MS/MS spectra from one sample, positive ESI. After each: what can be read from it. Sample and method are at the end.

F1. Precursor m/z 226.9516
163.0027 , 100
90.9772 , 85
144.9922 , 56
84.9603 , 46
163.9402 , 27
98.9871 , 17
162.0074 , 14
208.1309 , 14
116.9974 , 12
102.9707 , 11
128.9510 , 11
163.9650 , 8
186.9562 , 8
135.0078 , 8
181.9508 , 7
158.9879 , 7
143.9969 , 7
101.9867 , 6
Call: Reads as salt cluster ion (C3H3O6Na4+). A better scan would help confirm this. Estimated probability 0.93. Retention 3.1 min.

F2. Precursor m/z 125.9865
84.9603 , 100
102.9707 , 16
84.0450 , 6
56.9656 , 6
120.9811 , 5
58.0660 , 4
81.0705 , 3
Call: Reads as calcium adduct ion (CaC3H4NO2+). Estimated probability 0.65. Retention 3.2 min.

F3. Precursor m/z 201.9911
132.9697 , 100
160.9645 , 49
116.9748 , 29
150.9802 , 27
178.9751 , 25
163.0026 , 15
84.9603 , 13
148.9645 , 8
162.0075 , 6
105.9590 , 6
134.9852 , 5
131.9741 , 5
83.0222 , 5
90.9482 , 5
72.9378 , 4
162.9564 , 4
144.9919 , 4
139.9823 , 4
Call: Likely inorganic or metal-containing ion. Estimated probability 0.80. Retention 3.0 min.

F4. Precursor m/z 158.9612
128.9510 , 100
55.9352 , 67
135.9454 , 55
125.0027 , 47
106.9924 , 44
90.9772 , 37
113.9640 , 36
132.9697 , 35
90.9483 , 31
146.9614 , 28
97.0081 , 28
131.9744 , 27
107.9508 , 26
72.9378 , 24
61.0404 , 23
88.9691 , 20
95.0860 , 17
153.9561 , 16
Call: Likely inorganic or metal-containing ion. Estimated probability 0.80. Retention 3.1 min.

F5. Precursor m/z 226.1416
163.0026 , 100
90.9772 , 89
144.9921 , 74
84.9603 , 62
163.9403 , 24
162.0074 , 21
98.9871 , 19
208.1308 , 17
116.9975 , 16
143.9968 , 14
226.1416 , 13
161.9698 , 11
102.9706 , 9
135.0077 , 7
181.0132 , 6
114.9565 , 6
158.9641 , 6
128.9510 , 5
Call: Tentative composition C10H21NNaO3+. This ion alone may not settle the call. Some main peaks are unassigned, so the spectrum may be mixed. Retention 3.1 min.

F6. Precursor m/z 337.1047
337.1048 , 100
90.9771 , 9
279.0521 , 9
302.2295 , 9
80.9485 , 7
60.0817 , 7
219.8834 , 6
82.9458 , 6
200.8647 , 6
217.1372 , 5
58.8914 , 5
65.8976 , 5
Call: Tentative composition C15H22KO6+. This ion alone may not settle the call. Retention 3.1 min.

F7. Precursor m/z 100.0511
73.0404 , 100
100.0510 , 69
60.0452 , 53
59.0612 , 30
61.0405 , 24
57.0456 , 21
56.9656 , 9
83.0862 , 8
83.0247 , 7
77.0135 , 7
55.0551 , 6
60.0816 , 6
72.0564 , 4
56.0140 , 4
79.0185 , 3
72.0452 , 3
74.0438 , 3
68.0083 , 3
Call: Losses from the precursor: HCN to 73.0404, HNCO to 57.0456. Small ions: 83.0247 C3H3N2O+. Formula: undetermined. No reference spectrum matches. Retention 3.1 min.

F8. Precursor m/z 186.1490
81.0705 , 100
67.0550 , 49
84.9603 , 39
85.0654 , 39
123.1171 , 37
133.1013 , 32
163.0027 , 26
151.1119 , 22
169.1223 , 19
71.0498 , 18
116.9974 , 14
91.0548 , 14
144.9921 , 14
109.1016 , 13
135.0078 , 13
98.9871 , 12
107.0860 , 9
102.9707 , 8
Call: C10H20NO2+; most likely C10H16O2 as [M+NH4]+. No structure assigned. Estimated probability 0.77. Retention 3.1 min.
Peaks: m/z 67.0550 C5H7+ loss of C5H13NO2; m/z 71.0498 C4H7O+ loss of C6H13NO; m/z 81.0705 C6H9+ loss of C4H11NO2; m/z 85.0654 C5H9O+ loss of C5H11NO; m/z 91.0548 C7H7+ loss of C3H13NO2; m/z 107.0860 C8H11+ loss of C2H9NO2; m/z 109.1016 C8H13+ loss of C2H7NO2; m/z 123.1171 C9H15+ loss of CH5NO2; m/z 133.1013 C10H13+ loss of 2 H2O + NH3; m/z 151.1119 C10H15O+ loss of H2O + NH3; m/z 169.1223 C10H17O2+ loss of NH3

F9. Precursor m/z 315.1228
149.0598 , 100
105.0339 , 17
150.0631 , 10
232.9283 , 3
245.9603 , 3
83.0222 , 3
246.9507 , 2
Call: Candidate ion formulas, none certain: C18H19O5+ 0.90. If right, neutral C18H18O5, [M+H]+. Under C18H19O5+: main product ions: 149.0598 C9H9O2+, 105.0339 C7H5O+. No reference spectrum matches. Retention 3.0 min.

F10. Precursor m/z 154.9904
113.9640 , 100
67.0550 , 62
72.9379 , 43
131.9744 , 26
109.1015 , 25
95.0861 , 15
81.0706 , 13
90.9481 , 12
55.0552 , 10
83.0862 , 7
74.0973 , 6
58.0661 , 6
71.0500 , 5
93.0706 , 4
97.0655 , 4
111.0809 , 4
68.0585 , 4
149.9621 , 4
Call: Reads as iron adduct ion (FeC4H7N2O+). Estimated probability 0.94. Retention 3.2 min.

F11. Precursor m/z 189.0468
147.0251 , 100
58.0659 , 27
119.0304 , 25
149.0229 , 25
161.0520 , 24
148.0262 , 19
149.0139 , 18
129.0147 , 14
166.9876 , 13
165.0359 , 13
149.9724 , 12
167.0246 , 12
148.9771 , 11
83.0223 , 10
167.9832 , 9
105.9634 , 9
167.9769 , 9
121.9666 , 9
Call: Losses from the precursor: CO to 161.0520. Formula: undetermined. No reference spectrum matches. Retention 3.1 min.

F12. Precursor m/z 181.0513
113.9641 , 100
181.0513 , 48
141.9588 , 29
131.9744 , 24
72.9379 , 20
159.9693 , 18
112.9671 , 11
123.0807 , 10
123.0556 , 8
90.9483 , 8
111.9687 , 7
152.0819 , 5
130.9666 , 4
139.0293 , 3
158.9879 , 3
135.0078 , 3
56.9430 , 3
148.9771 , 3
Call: Formula: undetermined. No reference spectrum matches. Retention 3.1 min.

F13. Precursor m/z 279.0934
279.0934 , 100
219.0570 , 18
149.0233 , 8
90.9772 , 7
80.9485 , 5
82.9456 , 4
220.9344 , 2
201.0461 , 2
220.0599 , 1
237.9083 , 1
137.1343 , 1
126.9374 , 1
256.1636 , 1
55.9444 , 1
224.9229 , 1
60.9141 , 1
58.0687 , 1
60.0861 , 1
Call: The ion is C18H16OP+. A better scan would help confirm this. Retention 3.1 min.

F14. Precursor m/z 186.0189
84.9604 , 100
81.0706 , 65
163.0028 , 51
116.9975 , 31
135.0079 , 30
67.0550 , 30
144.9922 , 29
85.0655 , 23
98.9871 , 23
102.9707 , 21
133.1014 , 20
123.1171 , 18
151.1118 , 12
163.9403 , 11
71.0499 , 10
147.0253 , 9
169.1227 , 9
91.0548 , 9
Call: Formula: undetermined. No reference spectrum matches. Retention 3.1 min.

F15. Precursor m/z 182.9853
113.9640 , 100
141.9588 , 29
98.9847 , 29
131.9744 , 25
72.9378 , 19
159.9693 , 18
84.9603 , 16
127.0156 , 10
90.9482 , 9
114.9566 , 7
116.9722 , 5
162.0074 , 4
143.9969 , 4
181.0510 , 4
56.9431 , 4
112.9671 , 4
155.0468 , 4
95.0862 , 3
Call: Likely inorganic or metal-containing ion. Estimated probability 0.80. Retention 3.0 min.

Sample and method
Mass spectrometer: Q Exactive
Study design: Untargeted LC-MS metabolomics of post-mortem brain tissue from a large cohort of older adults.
Sample metadata: material: standard mix; run type: standard
Study: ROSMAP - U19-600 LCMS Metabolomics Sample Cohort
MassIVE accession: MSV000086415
